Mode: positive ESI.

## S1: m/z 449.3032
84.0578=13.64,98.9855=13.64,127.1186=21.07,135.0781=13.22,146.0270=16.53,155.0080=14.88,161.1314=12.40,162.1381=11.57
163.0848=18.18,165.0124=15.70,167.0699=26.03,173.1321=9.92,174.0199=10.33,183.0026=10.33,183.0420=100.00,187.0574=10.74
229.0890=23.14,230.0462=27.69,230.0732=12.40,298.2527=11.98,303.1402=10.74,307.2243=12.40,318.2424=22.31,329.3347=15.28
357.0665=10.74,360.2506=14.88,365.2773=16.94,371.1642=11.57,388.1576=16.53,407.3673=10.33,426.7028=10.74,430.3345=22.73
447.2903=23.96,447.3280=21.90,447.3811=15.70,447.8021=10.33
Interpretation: Tentative composition C23H46O6P+. tR 619 s.

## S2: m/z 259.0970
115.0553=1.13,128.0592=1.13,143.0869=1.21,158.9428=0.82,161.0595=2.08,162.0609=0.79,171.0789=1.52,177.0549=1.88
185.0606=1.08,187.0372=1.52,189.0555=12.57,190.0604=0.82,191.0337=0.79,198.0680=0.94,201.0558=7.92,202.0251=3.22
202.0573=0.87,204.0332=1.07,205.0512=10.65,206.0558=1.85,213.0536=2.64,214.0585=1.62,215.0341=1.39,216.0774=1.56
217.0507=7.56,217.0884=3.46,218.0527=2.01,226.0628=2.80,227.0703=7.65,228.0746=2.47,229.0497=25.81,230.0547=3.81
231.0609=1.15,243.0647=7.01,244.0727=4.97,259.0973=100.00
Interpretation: C15H15O4+; most likely C15H14O4 as [M+H]+. No structure assigned. Likely class: Coumarins and derivatives. tR 622 s.
Fragment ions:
  259.0973 = precursor
  244.0727 = C14H12O4+•
  243.0647 = C14H11O4+ (loss of CH4)
  229.0497 = C13H9O4+ (loss of C2H6)
  227.0703 = C14H11O3+ (loss of CH4O)
  226.0628 = C14H10O3+•
  215.0341 = C12H7O4+ (loss of C3H8)
  213.0536 = C13H9O3+ (loss of C2H6O)
  202.0251 = C11H6O4+•
  189.0555 = C11H9O3+ (loss of C4H6O)
  185.0606 = C12H9O2+ (loss of C3H6O2)
  177.0549 = C10H9O3+ (loss of C5H6O)
  161.0595 = C10H9O2+ (loss of C5H6O2)
Structure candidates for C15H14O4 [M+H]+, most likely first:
  24% Xanthoxyletin, COc1c2c(cc3oc(=O)ccc13)OC(C)(C)C=C2
  7% 5-Methoxyseselin, COc1cc2c(c3oc(=O)ccc13)C=CC(C)(C)O2
  69% other

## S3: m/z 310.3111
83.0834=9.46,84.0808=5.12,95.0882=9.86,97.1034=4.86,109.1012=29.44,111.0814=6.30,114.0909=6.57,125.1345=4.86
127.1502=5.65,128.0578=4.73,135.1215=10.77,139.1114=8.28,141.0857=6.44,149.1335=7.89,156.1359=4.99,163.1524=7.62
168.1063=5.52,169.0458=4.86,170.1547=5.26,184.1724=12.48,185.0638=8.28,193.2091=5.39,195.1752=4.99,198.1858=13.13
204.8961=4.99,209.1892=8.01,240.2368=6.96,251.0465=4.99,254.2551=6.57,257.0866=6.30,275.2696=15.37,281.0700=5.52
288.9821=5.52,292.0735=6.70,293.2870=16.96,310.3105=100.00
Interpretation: Tentatively the lipid FA 20:1 amide (C20H39NO, [M+H]+). tR 622 s.

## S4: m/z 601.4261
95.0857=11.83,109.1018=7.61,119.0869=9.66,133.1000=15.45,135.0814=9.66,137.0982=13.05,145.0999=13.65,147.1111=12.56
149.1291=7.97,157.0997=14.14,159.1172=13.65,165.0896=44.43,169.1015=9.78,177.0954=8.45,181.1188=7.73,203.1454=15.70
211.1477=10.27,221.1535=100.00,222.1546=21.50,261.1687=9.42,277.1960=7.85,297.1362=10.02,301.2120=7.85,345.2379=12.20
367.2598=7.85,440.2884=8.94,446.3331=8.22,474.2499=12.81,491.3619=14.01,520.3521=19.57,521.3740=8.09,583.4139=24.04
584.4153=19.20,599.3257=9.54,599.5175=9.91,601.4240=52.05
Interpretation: Composition C40H57O4+; not identified further. tR 622 s.

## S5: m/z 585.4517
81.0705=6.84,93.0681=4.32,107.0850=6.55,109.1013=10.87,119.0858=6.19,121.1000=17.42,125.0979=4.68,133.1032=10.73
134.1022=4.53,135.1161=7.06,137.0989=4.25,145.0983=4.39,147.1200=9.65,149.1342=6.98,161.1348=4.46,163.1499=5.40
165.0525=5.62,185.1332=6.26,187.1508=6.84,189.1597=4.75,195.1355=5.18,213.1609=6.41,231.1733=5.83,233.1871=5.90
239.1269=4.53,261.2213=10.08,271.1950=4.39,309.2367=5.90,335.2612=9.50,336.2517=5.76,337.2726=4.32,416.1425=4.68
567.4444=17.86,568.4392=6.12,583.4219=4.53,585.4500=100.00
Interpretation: Tentative composition C37H61O5+. tR 622 s.

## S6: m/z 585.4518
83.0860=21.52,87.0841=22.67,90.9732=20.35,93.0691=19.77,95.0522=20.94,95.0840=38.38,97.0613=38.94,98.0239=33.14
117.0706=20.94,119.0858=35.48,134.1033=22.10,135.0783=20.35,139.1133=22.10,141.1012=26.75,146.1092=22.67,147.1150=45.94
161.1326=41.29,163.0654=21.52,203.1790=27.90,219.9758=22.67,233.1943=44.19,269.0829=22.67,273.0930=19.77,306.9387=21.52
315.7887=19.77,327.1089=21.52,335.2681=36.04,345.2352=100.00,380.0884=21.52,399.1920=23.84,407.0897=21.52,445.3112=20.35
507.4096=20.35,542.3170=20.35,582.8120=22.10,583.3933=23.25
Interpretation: Tentative composition C37H61O5+. This scan alone may not settle the call. Some main peaks are unassigned, so the spectrum may be mixed. tR 625 s.

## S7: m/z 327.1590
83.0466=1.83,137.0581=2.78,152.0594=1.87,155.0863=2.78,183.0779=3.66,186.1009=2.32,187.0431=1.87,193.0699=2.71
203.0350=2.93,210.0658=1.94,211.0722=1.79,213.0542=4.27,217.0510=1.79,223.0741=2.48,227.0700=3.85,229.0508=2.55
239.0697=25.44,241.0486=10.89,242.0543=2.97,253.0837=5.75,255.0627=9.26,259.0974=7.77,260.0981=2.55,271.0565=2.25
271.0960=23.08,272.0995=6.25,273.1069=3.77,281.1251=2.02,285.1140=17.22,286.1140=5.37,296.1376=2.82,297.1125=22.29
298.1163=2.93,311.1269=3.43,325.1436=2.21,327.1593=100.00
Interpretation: C20H23O4+; most likely C20H22O4 as [M+H]+. No structure assigned. This scan alone may not settle the call. tR 625 s.
Fragment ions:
  327.1593 = precursor
  311.1269 = C19H19O4+ (loss of CH4)
  297.1125 = C18H17O4+ (loss of C2H6)
  271.0960 = C16H15O4+ (loss of C4H8)
  259.0974 = C15H15O4+ (loss of C5H8)
  241.0486 = C14H9O4+ (loss of C6H14)
  239.0697 = C15H11O3+ (loss of C5H12O)
  227.0700 = C14H11O3+ (loss of C6H12O)
  213.0542 = C13H9O3+ (loss of C7H14O)
  155.0863 = C12H11+ (loss of C8H12O4)
Structure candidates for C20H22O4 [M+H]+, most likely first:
  28% Dentatin, C=CC(C)(C)c1c2c(c(OC)c3ccc(=O)oc13)C=CC(C)(C)O2
  9% C=CCc1cc(O)c(O)c(-c2cc(CC=C)cc(OC)c2OC)c1
  7% Dehydrodieugenol, C=CCc1cc(OC)c(O)c(-c2cc(CC=C)cc(OC)c2O)c1
  56% other

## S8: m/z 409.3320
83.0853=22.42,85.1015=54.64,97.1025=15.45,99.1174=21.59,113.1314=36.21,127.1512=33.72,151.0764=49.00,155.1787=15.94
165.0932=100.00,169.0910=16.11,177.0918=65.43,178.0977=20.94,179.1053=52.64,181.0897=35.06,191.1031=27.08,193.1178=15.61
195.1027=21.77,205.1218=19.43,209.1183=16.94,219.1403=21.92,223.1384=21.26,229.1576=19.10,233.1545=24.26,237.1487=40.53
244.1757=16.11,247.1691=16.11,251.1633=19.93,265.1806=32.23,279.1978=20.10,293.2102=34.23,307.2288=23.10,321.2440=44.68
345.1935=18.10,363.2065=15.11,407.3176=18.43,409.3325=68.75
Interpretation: Tentative composition C25H45O4+. This scan alone may not settle the call. tR 626 s.

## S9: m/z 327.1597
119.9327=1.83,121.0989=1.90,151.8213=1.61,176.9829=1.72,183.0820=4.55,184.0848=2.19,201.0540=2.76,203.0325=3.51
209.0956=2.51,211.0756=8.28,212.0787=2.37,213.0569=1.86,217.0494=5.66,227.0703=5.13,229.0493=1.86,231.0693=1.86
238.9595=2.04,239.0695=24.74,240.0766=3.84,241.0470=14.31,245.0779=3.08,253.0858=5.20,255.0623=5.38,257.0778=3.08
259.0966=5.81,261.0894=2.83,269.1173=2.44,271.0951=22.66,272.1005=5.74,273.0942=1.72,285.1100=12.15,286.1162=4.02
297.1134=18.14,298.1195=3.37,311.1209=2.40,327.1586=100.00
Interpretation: Composition C20H23O4+; not identified further. This scan alone may not settle the call. tR 626 s.

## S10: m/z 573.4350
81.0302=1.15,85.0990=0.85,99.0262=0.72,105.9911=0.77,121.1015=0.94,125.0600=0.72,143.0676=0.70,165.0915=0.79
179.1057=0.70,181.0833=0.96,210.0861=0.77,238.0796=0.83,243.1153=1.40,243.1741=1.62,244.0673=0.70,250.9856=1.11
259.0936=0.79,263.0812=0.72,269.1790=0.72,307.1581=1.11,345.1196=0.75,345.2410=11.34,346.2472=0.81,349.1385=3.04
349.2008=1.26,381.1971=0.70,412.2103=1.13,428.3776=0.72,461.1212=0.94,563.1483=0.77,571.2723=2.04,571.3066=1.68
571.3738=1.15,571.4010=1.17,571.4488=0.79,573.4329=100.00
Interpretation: Tentative composition C30H62NaO8+. Another ion of the same compound would help confirm this. tR 628 s.

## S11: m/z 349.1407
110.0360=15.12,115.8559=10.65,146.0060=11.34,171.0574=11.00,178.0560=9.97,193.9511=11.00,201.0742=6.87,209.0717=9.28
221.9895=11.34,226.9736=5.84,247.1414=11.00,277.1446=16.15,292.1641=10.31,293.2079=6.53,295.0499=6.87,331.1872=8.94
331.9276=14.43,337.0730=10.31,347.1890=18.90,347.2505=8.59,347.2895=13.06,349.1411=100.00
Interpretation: Tentative composition C20H22NaO4+. This scan alone may not settle the call. tR 629 s.

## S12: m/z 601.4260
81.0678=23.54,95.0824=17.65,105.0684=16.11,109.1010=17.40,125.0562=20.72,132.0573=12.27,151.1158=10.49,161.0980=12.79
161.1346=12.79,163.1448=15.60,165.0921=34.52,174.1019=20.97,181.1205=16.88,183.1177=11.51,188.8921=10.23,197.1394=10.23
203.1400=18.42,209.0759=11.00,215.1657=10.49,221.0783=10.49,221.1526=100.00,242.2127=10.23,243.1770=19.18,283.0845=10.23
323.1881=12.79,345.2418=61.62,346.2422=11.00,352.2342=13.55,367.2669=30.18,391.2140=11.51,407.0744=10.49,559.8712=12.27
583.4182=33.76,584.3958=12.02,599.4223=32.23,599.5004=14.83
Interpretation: Composition C40H57O4+; not identified further. This scan alone may not settle the call. Some main peaks are unassigned, so the spectrum may be mixed. tR 629 s.

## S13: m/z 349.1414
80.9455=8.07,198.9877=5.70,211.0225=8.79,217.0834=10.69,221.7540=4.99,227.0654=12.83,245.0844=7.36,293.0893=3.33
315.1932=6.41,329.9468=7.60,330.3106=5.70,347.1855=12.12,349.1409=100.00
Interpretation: Composition C20H22NaO4+; not identified further. Another ion of the same compound would help confirm this. tR 630 s.

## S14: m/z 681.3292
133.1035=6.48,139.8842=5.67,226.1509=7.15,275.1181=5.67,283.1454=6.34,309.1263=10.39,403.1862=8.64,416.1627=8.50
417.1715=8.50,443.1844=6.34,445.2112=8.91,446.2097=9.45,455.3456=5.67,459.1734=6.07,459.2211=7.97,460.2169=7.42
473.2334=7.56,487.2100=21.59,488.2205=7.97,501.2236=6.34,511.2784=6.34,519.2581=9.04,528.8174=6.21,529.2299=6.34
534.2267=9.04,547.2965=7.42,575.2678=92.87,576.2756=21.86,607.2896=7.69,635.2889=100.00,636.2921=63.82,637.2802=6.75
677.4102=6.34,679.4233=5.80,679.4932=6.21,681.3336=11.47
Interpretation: Tentative composition C39H45N4O7+. tR 631 s.
Fragment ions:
  681.3336 = precursor
  636.2921 = C37H40N4O6+•
  635.2889 = C37H39N4O6+ (loss of C2H6O)
  607.2896 = C36H39N4O5+ (loss of C3H6O2)
  576.2756 = C37H38NO5+ (loss of C2H7N3O2)
  575.2678 = C35H35N4O4+ (loss of C4H10O3)
  547.2965 = C36H39N2O3+ (loss of C3H6N2O4)
  534.2267 = C34H32NO5+ (loss of C5H13N3O2)
  519.2581 = C29H35N4O5+ (loss of C10H10O2)
  511.2784 = C29H39N2O6+ (loss of C10H6N2O)
  445.2112 = C27H29N2O4+
  443.1844 = C28H27O5+
  403.1862 = C21H27N2O6+
  309.1263 = C23H17O+
  283.1454 = C17H19N2O2+
  275.1181 = C18H15N2O+

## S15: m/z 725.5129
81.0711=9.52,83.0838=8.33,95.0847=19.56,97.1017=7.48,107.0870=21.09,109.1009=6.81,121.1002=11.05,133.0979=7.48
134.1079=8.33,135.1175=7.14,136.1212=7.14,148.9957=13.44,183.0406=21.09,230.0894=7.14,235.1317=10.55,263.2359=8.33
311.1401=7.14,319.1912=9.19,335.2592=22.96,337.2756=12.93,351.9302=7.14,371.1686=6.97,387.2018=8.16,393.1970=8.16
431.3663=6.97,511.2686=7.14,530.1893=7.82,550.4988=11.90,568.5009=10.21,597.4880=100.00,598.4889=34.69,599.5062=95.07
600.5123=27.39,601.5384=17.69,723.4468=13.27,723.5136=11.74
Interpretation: C41H74O8P+; most likely C41H73O8P as [M+H]+. No structure assigned. Likely class: Glycerophospholipids. tR 632 s.
Fragment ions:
  599.5062 = C39H67O4+ (loss of C2H7O4P)
  431.3663 = C25H52O3P+
  335.2592 = C21H35O3+
  319.1912 = C19H27O4+
  311.1401 = C16H24O4P+
  263.2359 = C18H31O+
  235.1317 = C14H19O3+
  135.1175 = C10H15+
  109.1009 = C8H13+
  97.1017 = C7H13+
  95.0847 = C7H11+
Structure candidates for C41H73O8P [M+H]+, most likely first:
  14% CCCCCC=CCC=CCCCCCCCC(=O)OCC(COP(=O)(O)OCC)OC(=O)CCCCCCCC=CCC=CCCCCC
  7% CCC=CCC=CCC=CCCCCCC(=O)OC(COC(=O)CCCCCCCCCC=CCCCCCCCC)COP(=O)(O)OCC
  7% CCC=CCC=CCC=CCCCCCCCCCC(=O)OC(COC(=O)CCCCCCCC=CCCCCCC)COP(=O)(O)OCC
  6% CCC=CCC=CCC=CCCCCCCCC(=O)OC(COC(=O)CCCCCCCC=CCCCCCCCC)COP(=O)(O)OCC
  5% CCCC=CCC=CCCCCCCCC(=O)OCC(COP(=O)(O)OCC)OC(=O)CCCCCCCCCC=CCC=CCCCCC
  61% other

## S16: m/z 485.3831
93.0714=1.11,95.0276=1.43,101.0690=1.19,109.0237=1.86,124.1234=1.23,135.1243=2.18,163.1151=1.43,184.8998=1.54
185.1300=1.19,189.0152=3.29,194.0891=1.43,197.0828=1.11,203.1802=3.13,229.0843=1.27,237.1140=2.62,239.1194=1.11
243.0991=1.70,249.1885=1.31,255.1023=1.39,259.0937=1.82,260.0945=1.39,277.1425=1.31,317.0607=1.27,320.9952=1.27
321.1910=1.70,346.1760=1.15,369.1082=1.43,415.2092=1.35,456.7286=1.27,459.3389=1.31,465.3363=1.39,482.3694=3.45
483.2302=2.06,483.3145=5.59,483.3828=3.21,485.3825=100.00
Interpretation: Tentative composition C26H54NaO6+. Another ion of the same compound would help confirm this. tR 633 s.

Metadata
Organism: Citrus sinensis
MS platform: maXis 4G
Preparation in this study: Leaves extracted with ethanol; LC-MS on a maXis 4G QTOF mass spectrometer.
Material: leaf
Method: maXis 4G LC-MS
Extract: ethanol
Title: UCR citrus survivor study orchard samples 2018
